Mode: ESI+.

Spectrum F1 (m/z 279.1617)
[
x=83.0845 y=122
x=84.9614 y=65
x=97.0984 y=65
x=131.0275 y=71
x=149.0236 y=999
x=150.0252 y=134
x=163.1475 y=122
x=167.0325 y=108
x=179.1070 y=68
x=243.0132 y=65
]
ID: By mass alone: 163.1475 C12H19+, 83.0845 C6H11+. Ranked ion formulas (unconfirmed): C13H27O4S+ (score 0.13, explains 42%). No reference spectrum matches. Retention time: 6.3 min.

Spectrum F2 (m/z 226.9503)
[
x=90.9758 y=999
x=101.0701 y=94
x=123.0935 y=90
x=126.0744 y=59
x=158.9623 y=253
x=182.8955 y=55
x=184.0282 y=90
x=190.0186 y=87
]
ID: Reads as salt cluster ion (C3H3O6Na4+). This scan alone may not settle the call. Retention time: 9.6 min.

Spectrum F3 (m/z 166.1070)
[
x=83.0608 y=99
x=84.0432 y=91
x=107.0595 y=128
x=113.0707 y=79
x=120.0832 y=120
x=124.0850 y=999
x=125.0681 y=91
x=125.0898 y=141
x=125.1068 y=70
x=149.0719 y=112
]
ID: By mass alone: 107.0595 C6H7N2+, 83.0608 C4H7N2+. No formula scored well. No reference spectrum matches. Retention time: 7.3 min.

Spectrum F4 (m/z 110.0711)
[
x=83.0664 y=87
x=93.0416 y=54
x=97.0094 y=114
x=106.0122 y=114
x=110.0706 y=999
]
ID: C5H8N3+; most likely C5H7N3 as [M+H]+. No structure assigned. Retention time: 8.7 min.

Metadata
Mass spectrometer: maXis
Study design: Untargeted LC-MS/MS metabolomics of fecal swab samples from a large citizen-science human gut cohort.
Run type: blank
Study: AmericanGut3K dataset
